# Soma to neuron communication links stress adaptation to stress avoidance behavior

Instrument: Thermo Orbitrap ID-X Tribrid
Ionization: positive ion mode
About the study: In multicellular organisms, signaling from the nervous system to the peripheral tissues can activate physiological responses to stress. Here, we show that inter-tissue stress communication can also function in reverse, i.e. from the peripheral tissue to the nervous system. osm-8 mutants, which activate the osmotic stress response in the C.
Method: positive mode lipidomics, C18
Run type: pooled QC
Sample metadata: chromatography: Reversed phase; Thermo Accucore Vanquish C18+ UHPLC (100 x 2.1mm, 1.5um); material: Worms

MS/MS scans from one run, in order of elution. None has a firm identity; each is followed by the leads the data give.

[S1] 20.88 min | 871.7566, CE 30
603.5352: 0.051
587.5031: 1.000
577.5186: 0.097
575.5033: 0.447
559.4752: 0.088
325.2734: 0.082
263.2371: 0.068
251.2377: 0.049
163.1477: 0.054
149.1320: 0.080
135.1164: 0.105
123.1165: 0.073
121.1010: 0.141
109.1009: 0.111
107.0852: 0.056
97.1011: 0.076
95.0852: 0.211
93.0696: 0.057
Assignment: Best ion formula, uncertain: C55H100NO6+.

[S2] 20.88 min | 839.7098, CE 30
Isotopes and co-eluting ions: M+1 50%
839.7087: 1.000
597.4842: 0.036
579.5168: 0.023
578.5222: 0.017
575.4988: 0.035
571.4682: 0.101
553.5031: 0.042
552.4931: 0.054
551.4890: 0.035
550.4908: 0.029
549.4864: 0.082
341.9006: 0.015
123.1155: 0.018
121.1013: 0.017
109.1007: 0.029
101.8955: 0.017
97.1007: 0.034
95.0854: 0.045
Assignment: Best ion formula, uncertain: C52H96NaO6+.
Peak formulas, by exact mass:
839.7087 = C52H96NaO6+ precursor
597.4842 = C37H66NaO4+
575.4988 = C35H68NaO4+
571.4682 = C35H64NaO4+
549.4864 = C35H65O4+
121.1013 = C9H13+
109.1007 = C8H13+
97.1007 = C7H13+
95.0854 = C7H11+

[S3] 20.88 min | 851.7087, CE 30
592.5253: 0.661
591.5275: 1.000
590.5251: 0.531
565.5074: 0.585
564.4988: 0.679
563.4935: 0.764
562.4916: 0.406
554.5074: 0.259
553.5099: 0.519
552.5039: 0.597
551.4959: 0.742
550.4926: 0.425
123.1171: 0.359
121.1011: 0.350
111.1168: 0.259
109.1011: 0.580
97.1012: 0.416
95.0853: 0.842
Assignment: Best ion formula, uncertain: C53H96NaO6+. This scan alone may not settle the call.

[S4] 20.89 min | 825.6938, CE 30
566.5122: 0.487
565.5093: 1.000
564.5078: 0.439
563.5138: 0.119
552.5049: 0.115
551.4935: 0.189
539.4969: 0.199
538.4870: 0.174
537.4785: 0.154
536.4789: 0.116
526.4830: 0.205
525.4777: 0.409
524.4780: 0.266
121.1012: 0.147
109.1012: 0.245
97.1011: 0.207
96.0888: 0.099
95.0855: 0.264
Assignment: Composition C51H94NaO6+; not identified further. Some main peaks are unassigned, so the spectrum may be mixed. The spectrum may be mixed.

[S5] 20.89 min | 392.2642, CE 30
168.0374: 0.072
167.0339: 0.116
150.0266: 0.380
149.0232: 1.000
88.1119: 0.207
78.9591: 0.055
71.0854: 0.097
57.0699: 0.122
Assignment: Best ion formula, uncertain: C19H38NO7+. This ion alone may not settle the call. The spectrum may be mixed.
Peak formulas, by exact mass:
167.0339 = C8H7O4+
149.0232 = C8H5O3+
88.1119 = C5H14N+
71.0854 = C5H11+
57.0699 = C4H9+

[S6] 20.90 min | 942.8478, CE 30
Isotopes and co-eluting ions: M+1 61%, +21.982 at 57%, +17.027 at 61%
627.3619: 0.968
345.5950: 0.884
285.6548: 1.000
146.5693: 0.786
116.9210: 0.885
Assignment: Composition C60H112NO6+; not identified further. This scan alone may not settle the call. Some main peaks are unassigned, so the spectrum may be mixed.

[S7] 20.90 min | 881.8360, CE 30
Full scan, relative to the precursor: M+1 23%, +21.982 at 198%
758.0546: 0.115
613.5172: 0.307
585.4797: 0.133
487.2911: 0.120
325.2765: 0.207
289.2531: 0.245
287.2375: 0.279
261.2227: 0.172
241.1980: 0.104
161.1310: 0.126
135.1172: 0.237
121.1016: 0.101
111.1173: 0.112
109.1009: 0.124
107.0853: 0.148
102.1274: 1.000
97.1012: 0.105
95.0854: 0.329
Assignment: Composition C55H110NO6+; not identified further. What was isolated is the M+1 isotope of that ion.

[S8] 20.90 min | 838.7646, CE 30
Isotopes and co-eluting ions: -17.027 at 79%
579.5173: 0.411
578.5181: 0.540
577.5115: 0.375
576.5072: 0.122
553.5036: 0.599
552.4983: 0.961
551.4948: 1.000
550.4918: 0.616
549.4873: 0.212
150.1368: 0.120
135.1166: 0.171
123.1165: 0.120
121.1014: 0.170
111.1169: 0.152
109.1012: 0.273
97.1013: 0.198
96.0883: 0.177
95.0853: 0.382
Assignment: Low-mass fragments fit 135.1166 C10H15+, 123.1165 C9H15+, 121.1014 C9H13+, 111.1169 C8H15+, 109.1012 C8H13+, 97.1013 C7H13+, 95.0853 C7H11+.

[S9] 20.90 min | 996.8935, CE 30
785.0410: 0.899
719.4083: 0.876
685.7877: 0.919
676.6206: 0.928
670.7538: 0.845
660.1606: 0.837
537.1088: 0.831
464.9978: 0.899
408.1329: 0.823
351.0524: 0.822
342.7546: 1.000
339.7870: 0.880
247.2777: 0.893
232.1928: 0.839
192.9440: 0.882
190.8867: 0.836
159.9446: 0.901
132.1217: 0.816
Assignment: Best ion formula, uncertain: C64H118NO6+. This scan alone may not settle the call. Some main peaks are unassigned, so the spectrum may be mixed.

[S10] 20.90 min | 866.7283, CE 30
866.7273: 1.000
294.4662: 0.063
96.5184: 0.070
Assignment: Best ion formula, uncertain: C54H98NaO6+. What was isolated is the M+1 isotope of that ion.

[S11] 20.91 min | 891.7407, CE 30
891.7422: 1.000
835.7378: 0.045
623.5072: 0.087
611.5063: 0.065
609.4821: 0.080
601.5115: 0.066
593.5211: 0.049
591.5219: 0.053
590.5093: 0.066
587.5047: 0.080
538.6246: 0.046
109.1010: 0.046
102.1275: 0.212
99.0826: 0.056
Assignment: Composition C56H100NaO6+; not identified further. This scan alone may not settle the call. The spectrum may be mixed.

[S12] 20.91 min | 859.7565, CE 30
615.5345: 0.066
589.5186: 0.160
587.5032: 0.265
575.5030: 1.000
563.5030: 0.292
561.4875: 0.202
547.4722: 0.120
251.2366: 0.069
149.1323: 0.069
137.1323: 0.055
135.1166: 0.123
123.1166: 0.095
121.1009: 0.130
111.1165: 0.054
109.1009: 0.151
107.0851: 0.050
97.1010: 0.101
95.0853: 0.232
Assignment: Best ion formula, uncertain: C54H100NO6+.

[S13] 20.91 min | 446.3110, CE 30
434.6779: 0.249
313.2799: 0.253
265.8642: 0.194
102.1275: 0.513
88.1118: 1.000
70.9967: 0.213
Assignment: Low-mass fragments fit 102.1275 C6H16N+, 88.1118 C5H14N+. Tentative formulas, best first: C23H44NO7+ (47% of fragment height).

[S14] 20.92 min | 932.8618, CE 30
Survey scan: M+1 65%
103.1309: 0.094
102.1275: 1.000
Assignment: Best ion formula, uncertain: C59H114NO6+. This scan alone may not settle the call.

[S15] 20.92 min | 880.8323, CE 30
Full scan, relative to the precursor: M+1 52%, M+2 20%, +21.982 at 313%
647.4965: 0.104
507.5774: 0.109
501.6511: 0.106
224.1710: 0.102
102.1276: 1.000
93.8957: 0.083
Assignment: Best ion formula, uncertain: C55H110NO6+.

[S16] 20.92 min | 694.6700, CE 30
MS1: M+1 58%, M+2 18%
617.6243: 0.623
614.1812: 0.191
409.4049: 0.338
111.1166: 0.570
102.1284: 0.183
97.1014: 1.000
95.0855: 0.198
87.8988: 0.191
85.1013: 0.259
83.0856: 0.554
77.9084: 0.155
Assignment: Best ion formula, uncertain: C44H88NO4+.
Peak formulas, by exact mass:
111.1166 = C8H15+
97.1014 = C7H13+
95.0855 = C7H11+
85.1013 = C6H13+
83.0856 = C6H11+

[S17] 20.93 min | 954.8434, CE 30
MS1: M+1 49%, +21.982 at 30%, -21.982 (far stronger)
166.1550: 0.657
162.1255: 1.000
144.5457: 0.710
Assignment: Best ion formula, uncertain: C59H113NNaO6+. This ion alone may not settle the call.

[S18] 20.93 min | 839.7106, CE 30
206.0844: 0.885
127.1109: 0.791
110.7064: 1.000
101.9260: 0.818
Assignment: Composition C52H96NaO6+; not identified further. This scan alone may not settle the call. Some main peaks are unassigned, so the spectrum may be mixed. The spectrum may be mixed.

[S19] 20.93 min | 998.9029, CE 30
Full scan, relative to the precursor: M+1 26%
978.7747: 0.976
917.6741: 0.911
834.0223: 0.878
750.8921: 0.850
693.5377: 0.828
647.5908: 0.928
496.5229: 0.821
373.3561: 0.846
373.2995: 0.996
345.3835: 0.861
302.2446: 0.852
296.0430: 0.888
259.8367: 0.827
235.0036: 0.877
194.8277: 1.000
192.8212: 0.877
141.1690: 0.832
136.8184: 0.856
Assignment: Best ion formula, uncertain: C64H118NO6+. What was isolated is the M+2 isotope of that ion.

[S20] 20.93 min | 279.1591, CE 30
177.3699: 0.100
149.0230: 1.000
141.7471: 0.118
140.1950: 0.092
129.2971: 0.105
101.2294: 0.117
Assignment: Composition C16H23O4+; not identified further. Class: Benzene and substituted derivatives. This scan alone may not settle the call.
Peak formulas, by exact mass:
149.0230 = C8H5O3+
Possible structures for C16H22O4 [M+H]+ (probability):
Diisobutyl phthalate, CC(C)COC(=O)c1ccccc1C(=O)OCC(C)C 0.23
Dibutyl phthalate, CCCCOC(=O)c1ccccc1C(=O)OCCCC 0.07
Octyl hydrogen phthalate, CCCCCCCCOC(=O)c1ccccc1C(=O)O 0.07
2-Methyl butyl propyl phthalate, CCCOC(=O)c1ccccc1C(=O)OCC(C)CC 0.03
something else 0.60

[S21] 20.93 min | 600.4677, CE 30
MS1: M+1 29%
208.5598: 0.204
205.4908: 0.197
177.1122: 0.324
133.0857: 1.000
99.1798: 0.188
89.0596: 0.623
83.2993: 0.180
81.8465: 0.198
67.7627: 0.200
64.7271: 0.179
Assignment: [M+NH4]+ of C30H62O10; probably Polidocanol, CCCCCCCCCCCCOCCOCCOCCOCCOCCOCCOCCOCCOCCO or a near isomer. Class: Organooxygen compounds.
Peak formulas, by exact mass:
177.1122 = C8H17O4+
133.0857 = C6H13O3+
89.0596 = C4H9O2+
Possible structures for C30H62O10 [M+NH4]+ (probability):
Polidocanol, CCCCCCCCCCCCOCCOCCOCCOCCOCCOCCOCCOCCOCCO 0.82
something else 0.18

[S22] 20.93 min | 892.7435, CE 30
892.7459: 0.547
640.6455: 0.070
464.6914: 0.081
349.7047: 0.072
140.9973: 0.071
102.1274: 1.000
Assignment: Best ion formula, uncertain: C56H100NaO6+. What was isolated is the M+1 isotope of that ion. The spectrum may be mixed.

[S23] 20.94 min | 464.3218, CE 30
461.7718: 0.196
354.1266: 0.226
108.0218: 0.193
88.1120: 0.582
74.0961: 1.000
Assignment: Low-mass fragments fit 88.1120 C5H14N+, 74.0961 C4H12N+. Tentative formulas, best first: C23H46NO8+ (56% of fragment height).

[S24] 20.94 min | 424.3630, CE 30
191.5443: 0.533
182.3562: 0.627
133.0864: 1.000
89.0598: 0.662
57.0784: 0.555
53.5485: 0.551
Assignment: [M+NH4]+ of C22H46O6; probably Laureth-5, CCCCCCCCCCCCOCCOCCOCCOCCOCCO or a near isomer. Some main peaks are unassigned, so the spectrum may be mixed.

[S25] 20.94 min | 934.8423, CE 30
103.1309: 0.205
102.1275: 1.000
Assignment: Best ion formula, uncertain: C58H112NO7+. This ion alone may not settle the call.
Peak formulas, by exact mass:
102.1275 = C6H16N+
